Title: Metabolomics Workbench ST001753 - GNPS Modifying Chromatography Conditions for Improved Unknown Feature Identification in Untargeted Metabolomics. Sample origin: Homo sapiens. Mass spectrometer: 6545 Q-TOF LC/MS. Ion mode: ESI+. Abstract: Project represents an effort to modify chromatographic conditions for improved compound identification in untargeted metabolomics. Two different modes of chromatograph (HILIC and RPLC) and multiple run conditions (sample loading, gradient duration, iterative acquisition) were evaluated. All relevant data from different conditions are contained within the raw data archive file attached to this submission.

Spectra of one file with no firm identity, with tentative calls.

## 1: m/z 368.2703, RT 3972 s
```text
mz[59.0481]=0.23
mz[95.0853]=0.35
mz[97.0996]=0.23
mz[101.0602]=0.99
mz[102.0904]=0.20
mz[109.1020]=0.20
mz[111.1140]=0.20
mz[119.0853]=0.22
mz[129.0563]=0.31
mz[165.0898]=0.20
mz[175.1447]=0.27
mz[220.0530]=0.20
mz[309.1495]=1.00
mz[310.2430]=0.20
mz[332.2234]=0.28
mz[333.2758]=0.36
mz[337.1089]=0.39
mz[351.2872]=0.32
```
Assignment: Small ions: 119.0853 C9H11+, 109.1020 C8H13+, 101.0602 C5H9O2+, 95.0853 C7H11+, 59.0481 C3H7O+.

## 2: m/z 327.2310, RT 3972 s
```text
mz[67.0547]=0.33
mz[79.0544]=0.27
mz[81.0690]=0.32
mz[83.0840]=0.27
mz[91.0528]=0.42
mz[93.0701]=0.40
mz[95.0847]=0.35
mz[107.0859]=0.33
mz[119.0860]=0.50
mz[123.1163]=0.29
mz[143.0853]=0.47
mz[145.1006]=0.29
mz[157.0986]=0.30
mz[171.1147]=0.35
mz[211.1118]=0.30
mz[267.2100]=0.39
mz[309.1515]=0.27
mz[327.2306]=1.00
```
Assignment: Neutral losses: C2H4O2 to 267.2100. Small ions: 145.1006 C11H13+, 143.0853 C11H11+, 123.1163 C9H15+, 119.0860 C9H11+, 107.0859 C8H11+, 93.0701 C7H9+, 79.0544 C6H7+, 67.0547 C5H7+.

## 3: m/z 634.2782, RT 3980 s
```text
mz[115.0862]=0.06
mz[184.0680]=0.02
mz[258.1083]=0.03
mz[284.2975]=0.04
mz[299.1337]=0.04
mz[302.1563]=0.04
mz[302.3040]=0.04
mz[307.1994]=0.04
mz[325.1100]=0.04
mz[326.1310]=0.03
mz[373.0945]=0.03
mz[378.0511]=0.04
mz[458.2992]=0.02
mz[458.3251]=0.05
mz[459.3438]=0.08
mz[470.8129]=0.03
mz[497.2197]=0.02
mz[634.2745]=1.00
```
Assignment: Small ions: 115.0862 C5H11N2O+.

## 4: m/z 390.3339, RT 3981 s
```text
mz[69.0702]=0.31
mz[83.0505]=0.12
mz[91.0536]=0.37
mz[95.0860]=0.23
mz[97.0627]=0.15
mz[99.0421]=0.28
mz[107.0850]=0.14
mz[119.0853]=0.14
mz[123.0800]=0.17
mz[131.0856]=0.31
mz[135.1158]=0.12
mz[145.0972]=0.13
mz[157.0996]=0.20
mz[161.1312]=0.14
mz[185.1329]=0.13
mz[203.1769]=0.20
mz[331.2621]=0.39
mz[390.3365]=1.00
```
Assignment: Tentatively the lipid FA 20:4 ester of choline (C25H44NO2, [M]+). A better scan would help confirm this. (p = 0.67).
Peaks: 69.0702: C5H9+; 91.0536: C7H7+; 95.0860: C7H11+; 107.0850: C8H11+; 119.0853: C9H11+; 123.0800: C8H11O+; 131.0856: C10H11+; 135.1158: C10H15+; 157.0996: C12H13+; 161.1312: C12H17+; 185.1329: C14H17+; 331.2621: C22H35O2+ loss of C3H9N; 390.3365: C25H44NO2+ (precursor)

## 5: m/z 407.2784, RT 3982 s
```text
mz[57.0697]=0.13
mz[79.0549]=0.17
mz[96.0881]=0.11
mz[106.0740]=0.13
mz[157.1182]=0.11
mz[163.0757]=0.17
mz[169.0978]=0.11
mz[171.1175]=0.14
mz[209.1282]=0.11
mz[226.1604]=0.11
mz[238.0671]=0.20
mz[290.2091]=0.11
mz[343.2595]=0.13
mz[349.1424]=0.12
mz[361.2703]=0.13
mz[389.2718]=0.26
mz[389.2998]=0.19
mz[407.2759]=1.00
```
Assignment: Composition C24H39O5+; not identified further.

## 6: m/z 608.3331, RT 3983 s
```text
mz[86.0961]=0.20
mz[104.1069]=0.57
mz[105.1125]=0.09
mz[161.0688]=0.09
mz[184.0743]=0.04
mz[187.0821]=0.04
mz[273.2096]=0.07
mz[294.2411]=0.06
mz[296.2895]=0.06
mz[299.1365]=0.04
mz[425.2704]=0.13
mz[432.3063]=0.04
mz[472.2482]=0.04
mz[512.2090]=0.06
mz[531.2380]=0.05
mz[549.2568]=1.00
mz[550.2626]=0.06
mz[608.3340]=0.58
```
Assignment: Neutral losses: C3H9N to 549.2568. Small ions: 104.1069 C5H14NO+, 86.0961 C5H12N+. Often a marker: 104.1069 (choline); isomers are possible.

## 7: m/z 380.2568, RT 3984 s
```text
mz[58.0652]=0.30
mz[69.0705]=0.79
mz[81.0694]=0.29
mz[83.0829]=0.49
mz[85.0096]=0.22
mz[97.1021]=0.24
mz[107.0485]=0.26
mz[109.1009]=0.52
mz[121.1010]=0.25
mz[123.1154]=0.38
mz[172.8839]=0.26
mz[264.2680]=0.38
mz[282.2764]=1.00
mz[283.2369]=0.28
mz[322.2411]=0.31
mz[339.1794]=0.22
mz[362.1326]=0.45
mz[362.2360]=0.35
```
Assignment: Ion formula probably C18H39NO5P+.

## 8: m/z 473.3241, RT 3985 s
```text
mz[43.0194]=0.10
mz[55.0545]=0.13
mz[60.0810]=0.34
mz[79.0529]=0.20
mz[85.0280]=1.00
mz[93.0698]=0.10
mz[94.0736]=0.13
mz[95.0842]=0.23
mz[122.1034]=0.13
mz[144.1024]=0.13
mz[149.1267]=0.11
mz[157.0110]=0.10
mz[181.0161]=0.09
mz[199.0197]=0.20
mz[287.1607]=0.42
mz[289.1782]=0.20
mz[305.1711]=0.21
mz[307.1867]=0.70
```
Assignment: Small ions: 144.1024 C7H14NO2+, 93.0698 C7H9+, 85.0280 C4H5O2+, 60.0810 C3H10N+, 55.0545 C4H7+. Often a marker: 85.0280 (the acylcarnitine marker); isomers are possible.

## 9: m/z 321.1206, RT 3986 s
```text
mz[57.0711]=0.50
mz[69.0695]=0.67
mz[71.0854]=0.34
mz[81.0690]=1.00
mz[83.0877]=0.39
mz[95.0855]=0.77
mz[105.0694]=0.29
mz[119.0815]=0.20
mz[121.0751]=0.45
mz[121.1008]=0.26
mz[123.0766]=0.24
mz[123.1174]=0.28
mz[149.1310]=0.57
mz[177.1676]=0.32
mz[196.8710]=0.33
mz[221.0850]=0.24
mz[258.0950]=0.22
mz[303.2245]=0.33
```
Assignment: Small ions: 123.1174 C9H15+, 121.1008 C9H13+, 105.0694 C8H9+, 95.0855 C7H11+, 71.0854 C5H11+, 69.0695 C5H9+.

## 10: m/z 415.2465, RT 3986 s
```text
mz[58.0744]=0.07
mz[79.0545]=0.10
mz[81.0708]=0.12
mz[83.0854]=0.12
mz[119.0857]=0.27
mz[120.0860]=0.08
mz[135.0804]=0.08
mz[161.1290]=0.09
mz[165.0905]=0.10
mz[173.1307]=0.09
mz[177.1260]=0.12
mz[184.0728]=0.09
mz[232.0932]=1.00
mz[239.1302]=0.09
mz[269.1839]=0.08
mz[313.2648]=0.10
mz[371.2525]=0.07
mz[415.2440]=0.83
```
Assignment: Small ions: 119.0857 C9H11+, 83.0854 C6H11+, 81.0708 C6H9+, 79.0545 C6H7+.

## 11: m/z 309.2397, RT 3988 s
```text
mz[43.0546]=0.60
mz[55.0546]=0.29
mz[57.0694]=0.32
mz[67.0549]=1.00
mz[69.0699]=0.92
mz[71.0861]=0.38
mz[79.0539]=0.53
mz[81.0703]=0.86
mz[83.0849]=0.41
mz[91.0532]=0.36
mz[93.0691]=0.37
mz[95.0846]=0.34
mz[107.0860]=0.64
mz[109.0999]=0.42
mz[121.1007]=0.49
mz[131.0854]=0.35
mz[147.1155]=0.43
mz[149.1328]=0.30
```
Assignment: Tentatively the lipid FA 18:3;O methyl ester (C19H32O3, [M+H]+). (p = 0.60).
Peaks: 43.0546: C3H7+; 55.0546: C4H7+; 57.0694: C4H9+; 67.0549: C5H7+; 69.0699: C5H9+; 71.0861: C5H11+; 79.0539: C6H7+; 81.0703: C6H9+; 83.0849: C6H11+; 91.0532: C7H7+; 93.0691: C7H9+; 95.0846: C7H11+; 107.0860: C8H11+; 109.0999: C8H13+; 121.1007: C9H13+ loss of C10H20O3; 131.0854: C10H11+ loss of C9H22O3; 147.1155: C11H15+ loss of C8H18O3; 149.1328: C11H17+ loss of C8H16O3

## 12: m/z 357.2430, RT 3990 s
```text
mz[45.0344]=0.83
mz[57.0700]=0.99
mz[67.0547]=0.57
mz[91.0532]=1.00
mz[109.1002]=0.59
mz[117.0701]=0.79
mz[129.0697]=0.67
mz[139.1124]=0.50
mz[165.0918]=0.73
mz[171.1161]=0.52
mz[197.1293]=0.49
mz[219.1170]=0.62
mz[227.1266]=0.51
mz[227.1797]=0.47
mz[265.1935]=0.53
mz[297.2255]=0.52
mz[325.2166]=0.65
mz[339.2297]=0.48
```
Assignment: Ion formula probably C23H33O3+. (p = 0.66).
Peaks: 45.0344: C2H5O+; 57.0700: C4H9+; 67.0547: C5H7+; 91.0532: C7H7+; 109.1002: C8H13+; 117.0701: C9H9+; 129.0697: C10H9+; 139.1124: C9H15O+; 165.0918: C10H13O2+ loss of C13H20O; 171.1161: C13H15+ loss of C10H18O3; 227.1797: C17H23+ loss of C6H10O3; 265.1935: C20H25+ loss of C3H8O3; 325.2166: C22H29O2+ loss of CH4O; 339.2297: C23H31O2+ loss of H2O

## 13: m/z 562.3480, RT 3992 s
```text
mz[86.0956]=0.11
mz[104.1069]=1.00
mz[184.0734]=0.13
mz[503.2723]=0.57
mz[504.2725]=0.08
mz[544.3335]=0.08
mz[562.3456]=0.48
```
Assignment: Tentatively the lipid LPC 18:0;O (C26H54NO8P, [M+Na]+). (p = 0.85).
Peaks: 86.0956: C5H12N+; 104.1069: C5H14NO+; 503.2723: C23H45NaO8P+ loss of C3H9N; 504.2725: C22H44NNaO8P+ loss of C4H10; 544.3335: C26H52NNaO7P+ loss of H2O; 562.3456: C26H54NNaO8P+ (precursor)

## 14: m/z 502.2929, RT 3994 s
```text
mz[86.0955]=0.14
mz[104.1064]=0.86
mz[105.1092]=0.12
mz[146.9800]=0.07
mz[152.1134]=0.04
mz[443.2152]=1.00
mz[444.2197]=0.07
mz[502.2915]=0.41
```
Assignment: Ion C23H46NNaO7P+, likely [M+Na]+ of C23H46NO7P; structure open. (p = 0.93).
Peaks: 86.0955: C5H12N+; 104.1064: C5H14NO+; 443.2152: C20H37NaO7P+ loss of C3H9N; 502.2915: C23H46NNaO7P+ (precursor)

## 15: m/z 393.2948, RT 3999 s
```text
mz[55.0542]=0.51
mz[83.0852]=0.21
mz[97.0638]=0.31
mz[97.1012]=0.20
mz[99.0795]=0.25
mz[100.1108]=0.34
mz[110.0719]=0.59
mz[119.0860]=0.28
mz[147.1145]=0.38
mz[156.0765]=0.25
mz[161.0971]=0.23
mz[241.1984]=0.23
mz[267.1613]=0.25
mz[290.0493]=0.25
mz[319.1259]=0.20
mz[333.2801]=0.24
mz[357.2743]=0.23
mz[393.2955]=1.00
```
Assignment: Neutral losses: 2 H2O to 357.2743. Small ions: 119.0860 C9H11+, 100.1108 C6H14N+, 97.1012 C7H13+, 83.0852 C6H11+, 55.0542 C4H7+.

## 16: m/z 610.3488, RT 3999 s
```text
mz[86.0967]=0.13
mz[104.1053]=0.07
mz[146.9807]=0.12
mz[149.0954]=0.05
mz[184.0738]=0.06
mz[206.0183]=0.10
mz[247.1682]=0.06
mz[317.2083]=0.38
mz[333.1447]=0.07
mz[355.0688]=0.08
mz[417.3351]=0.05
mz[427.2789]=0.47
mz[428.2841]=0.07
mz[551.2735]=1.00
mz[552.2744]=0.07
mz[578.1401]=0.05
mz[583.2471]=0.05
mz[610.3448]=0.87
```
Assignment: Tentatively the lipid PC 22:3 (C30H54NO8P, [M+Na]+). (p = 0.57).
Peaks: 86.0967: C5H12N+; 146.9807: C2H5NaO4P+; 149.0954: C10H13O+; 206.0183: C4H10NNaO5P+; 551.2735: C27H45NaO8P+ loss of C3H9N; 610.3448: C30H54NNaO8P+ (precursor)

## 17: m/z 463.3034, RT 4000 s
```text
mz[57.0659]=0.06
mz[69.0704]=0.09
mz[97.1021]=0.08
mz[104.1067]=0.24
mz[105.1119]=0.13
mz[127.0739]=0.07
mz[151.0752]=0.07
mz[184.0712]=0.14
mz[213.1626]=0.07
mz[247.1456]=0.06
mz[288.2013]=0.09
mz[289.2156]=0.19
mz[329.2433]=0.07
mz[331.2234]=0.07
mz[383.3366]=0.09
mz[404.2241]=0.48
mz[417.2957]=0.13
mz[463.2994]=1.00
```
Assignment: Neutral losses: CH2O2 to 417.2957, HPO3 to 383.3366. Small ions: 104.1067 C5H14NO+, 97.1021 C7H13+, 69.0704 C5H9+. Often a marker: 104.1067 (choline); isomers are possible. Formula candidates: C22H43N2O8+ 0.14.

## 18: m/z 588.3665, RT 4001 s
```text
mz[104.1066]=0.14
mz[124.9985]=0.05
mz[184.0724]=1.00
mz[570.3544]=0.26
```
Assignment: Ion C30H55NO8P+, likely [M+H]+ of C30H54NO8P; structure open. (p = 0.90).
Peaks: 104.1066: C5H14NO+; 124.9985: C2H6O4P+; 184.0724: C5H15NO4P+; 570.3544: C30H53NO7P+ loss of H2O

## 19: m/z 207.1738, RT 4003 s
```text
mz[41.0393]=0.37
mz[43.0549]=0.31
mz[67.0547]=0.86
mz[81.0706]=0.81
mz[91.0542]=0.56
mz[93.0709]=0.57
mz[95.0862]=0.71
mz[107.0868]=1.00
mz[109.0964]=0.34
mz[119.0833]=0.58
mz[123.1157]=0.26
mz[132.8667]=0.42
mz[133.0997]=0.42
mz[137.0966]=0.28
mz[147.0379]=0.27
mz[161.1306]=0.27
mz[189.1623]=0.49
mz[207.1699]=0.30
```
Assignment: Ion C14H23O+, likely [M+H]+ of C14H22O; structure open. (p = 0.96).
Peaks: 41.0393: C3H5+ loss of C11H18O; 43.0549: C3H7+ loss of C11H16O; 67.0547: C5H7+ loss of C9H16O; 81.0706: C6H9+ loss of C8H14O; 91.0542: C7H7+ loss of C7H16O; 93.0709: C7H9+ loss of C7H14O; 95.0862: C7H11+ loss of C7H12O; 123.1157: C9H15+ loss of C5H8O; 133.0997: C10H13+ loss of C4H10O; 137.0966: C9H13O+ loss of C5H10; 189.1623: C14H21+ loss of H2O

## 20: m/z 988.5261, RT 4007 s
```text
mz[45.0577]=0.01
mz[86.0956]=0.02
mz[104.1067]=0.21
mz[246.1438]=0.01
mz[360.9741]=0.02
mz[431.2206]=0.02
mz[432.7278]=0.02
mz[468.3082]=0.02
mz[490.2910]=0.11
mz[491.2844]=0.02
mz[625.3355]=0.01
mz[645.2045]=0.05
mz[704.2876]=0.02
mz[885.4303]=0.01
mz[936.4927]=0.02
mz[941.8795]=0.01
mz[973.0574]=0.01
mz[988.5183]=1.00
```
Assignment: Small ions: 104.1067 C5H14NO+, 86.0956 C5H12N+. Often a marker: 104.1067 (choline); isomers are possible.

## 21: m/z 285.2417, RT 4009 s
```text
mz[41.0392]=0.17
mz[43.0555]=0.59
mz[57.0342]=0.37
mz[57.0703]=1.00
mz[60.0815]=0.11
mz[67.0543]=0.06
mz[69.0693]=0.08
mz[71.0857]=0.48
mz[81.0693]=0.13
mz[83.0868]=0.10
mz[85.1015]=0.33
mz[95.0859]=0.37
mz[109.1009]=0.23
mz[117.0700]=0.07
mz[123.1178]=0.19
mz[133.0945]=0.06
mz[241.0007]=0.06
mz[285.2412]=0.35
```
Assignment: Tentatively the lipid MG 14:0 (C17H34O4, [M+H-H2O]+). (p = 0.63).
Peaks: 41.0392: C3H5+; 57.0342: C3H5O+; 57.0703: C4H9+; 67.0543: C5H7+; 69.0693: C5H9+; 71.0857: C5H11+; 81.0693: C6H9+; 85.1015: C6H13+; 95.0859: C7H11+ loss of C10H22O3; 109.1009: C8H13+ loss of C9H20O3; 117.0700: C9H9+ loss of C8H24O3; 123.1178: C9H15+ loss of C8H18O3; 285.2412: C17H33O3+ (precursor)

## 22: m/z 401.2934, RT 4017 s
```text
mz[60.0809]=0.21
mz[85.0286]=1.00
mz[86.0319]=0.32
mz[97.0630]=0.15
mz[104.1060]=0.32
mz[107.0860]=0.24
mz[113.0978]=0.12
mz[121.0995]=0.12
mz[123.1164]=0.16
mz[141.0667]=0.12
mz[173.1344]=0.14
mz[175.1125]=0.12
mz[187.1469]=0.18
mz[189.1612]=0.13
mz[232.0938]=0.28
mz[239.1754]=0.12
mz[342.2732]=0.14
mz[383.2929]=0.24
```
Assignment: Small ions: 123.1164 C9H15+, 107.0860 C8H11+, 104.1060 C5H14NO+, 85.0286 C4H5O2+, 60.0809 C3H10N+. Often a marker: 104.1060 (choline), 85.0286 (the acylcarnitine marker); isomers are possible.

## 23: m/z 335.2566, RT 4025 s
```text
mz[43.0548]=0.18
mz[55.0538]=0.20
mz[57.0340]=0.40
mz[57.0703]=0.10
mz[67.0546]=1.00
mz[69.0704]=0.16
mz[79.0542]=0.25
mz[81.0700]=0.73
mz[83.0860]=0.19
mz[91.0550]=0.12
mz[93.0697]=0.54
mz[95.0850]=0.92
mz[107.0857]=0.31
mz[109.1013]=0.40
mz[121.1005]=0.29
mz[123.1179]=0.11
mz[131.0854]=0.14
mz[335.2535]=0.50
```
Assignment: Tentatively the lipid MG 18:3 (C21H36O4, [M+H-H2O]+). (p = 0.58).
Peaks: 43.0548: C3H7+; 55.0538: C4H7+; 57.0340: C3H5O+; 57.0703: C4H9+; 67.0546: C5H7+; 69.0704: C5H9+; 79.0542: C6H7+; 81.0700: C6H9+; 83.0860: C6H11+; 91.0550: C7H7+; 93.0697: C7H9+; 95.0850: C7H11+; 107.0857: C8H11+; 109.1013: C8H13+; 121.1005: C9H13+; 131.0854: C10H11+; 335.2535: C21H35O3+ (precursor)

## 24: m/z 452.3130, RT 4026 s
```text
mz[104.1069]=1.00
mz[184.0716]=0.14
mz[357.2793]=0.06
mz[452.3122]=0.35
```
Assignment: Formula candidates: C22H47NO6P+ 0.86. The first would be C22H46NO6P as [M+H]+. Under C22H47NO6P+: fragments: 184.0716 C5H15NO4P+, 104.1069 C5H14NO+.

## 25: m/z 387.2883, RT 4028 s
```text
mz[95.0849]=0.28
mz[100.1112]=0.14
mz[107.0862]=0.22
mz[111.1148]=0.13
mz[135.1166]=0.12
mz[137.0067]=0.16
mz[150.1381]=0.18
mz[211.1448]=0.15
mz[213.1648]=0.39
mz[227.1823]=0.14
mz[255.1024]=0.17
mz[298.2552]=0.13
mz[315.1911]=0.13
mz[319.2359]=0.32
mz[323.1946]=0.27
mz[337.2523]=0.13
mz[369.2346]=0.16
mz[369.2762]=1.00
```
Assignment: Composition C25H39O3+; not identified further.
